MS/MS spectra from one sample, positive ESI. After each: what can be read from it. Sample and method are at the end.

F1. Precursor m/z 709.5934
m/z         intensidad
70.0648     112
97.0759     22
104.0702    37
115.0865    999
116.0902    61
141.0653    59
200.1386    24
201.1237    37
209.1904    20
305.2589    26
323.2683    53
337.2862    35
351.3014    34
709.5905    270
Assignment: Fragments with one fitting formula: 141.0653 C6H9N2O2+, 115.0865 C5H11N2O+, 70.0648 C4H8N+. RT 1235 s.

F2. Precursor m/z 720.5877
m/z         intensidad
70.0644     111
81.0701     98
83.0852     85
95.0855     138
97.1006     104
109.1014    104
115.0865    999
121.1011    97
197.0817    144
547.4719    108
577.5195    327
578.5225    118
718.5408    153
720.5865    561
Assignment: Fragments with one fitting formula: 121.1011 C9H13+, 115.0865 C5H11N2O+, 109.1014 C8H13+, 97.1006 C7H13+, 95.0855 C7H11+, 83.0852 C6H11+, 81.0701 C6H9+, 70.0644 C4H8N+. RT 1227 s.

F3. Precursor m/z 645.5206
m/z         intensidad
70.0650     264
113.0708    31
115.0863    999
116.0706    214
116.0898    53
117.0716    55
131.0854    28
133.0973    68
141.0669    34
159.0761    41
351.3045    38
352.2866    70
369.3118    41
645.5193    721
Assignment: Tentatively CCC=CCC=CCC=CCC=CCCCCC(=O)OC(CCCCCCCC)CCCCCCC(=O)NC(CCCN)C(=O)O or a related isomer (C39H68N2O5, [M+H]+). Estimated probability 0.56. RT 1210 s.
Annotated peaks: 70.0650 C4H8N+; 115.0863 C5H11N2O+; 116.0706 C5H10NO2+; 133.0973 C5H13N2O2+; 159.0761 C6H11N2O3+; 369.3118 C21H41N2O3+; 645.5193 C39H69N2O5+ (precursor)
Chance of each structure for C39H68N2O5 [M+H]+: 0.56 CCC=CCC=CCC=CCC=CCCCCC(=O)OC(CCCCCCCC)CCCCCCC(=O)NC(CCCN)C(=O)O; 0.04 CCC=CCC=CCC=CCC=CCCCCCCC(=O)OC(CCCCCC)CCCCCCC(=O)NC(CCCN)C(=O)O; 0.04 CCC=CCC=CCC=CCC=CCCC(=O)OC(CCCCCCCCC)CCCCCCCC(=O)NC(CCCN)C(=O)O; 0.36 something else

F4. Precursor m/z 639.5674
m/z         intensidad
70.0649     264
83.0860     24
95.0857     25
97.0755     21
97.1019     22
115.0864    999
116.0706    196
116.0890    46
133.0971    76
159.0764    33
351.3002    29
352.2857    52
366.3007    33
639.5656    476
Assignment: Ion C38H75N2O5+, likely [M+H]+ of C38H74N2O5; structure open. Estimated probability 0.99. RT 1236 s.
Annotated peaks: 70.0649 C4H8N+; 115.0864 C5H11N2O+; 116.0706 C5H10NO2+; 133.0971 C5H13N2O2+; 352.2857 C21H38NO3+; 639.5656 C38H75N2O5+ (precursor)
Chance of each structure for C38H74N2O5 [M+H]+: 0.08 CCCCCCCCCCCCCCCCC(=O)OC(CCCCCCCCCCCCC)CC(=O)NC(CCCN)C(=O)O (in silico); 0.03 CCCCCCCCCCCCCCCCC(=O)OC(CCCCCCCC)CCCCCCC(=O)NC(CCCN)C(=O)O; 0.03 CC(C)CCCCCCCCCCCCCC(=O)OC(CCCCCCCCCCC(C)C)CC(=O)NC(CCCN)C(=O)O (in silico); 0.86 something else

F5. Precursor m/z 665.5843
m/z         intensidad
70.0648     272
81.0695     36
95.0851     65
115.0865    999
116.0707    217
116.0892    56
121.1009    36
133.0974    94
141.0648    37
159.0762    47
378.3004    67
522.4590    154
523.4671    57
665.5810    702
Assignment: Tentatively CCCCCCCCCC=CCCCCCCCCCC(=O)OC(CCCCCC)CCCCCCC(=O)NC(CCCN)C(=O)O or a related isomer (C40H76N2O5, [M+H]+). Estimated probability 0.52. RT 1234 s.
Annotated peaks: 70.0648 C4H8N+; 95.0851 C7H11+; 115.0865 C5H11N2O+; 116.0707 C5H10NO2+; 133.0974 C5H13N2O2+; 159.0762 C6H11N2O3+; 378.3004 C23H40NO3+; 665.5810 C40H77N2O5+ (precursor)

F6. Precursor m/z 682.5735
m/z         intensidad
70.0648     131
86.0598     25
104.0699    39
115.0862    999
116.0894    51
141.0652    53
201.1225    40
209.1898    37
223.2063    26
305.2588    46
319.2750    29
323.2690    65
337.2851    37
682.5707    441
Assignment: Fragments with one fitting formula: 141.0652 C6H9N2O2+, 115.0862 C5H11N2O+, 70.0648 C4H8N+. Tentative formulas, best first: C39H76N3O6+ (89% of fragment height). RT 1238 s.

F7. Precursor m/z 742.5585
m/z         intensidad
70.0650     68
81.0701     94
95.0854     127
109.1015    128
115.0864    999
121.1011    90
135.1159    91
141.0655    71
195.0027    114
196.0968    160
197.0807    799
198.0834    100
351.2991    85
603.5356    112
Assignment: Fragments with one fitting formula: 141.0655 C6H9N2O2+, 121.1011 C9H13+, 115.0864 C5H11N2O+, 109.1015 C8H13+, 95.0854 C7H11+, 81.0701 C6H9+, 70.0650 C4H8N+. RT 1233 s.

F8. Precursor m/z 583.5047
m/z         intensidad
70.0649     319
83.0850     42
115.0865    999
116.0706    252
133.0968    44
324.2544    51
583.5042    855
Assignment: Tentatively CCCCCCCCCCCCCCC(=O)OC(CCCCCC)CCCCCCC(=O)NC(CCCN)C(=O)O or a related isomer (C34H66N2O5, [M+H]+). Estimated probability 0.53. RT 1212 s.
Annotated peaks: 70.0649 C4H8N+; 83.0850 C6H11+; 115.0865 C5H11N2O+; 116.0706 C5H10NO2+; 133.0968 C5H13N2O2+; 583.5042 C34H67N2O5+ (precursor)
Chance of each structure for C34H66N2O5 [M+H]+: 0.15 CCCCCCCCCCCCCCC(=O)OC(CCCCCC)CCCCCCC(=O)NC(CCCN)C(=O)O; 0.05 CCCCCCCCCCCC(CC(=O)NC(CCCN)C(=O)O)OC(=O)CCCCCCCCCCCC(C)C (in silico); 0.80 something else

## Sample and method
Organism or sample type: Vibrio coralliilyticus
Instrument: impact II
Preparation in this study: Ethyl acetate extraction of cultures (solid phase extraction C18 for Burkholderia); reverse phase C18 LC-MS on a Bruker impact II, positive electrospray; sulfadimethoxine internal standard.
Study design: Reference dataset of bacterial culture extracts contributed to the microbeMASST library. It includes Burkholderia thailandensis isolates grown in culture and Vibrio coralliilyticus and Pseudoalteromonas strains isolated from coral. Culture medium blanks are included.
Material: bacterial culture from coral isolate
Extract: dried (lyophilized) material
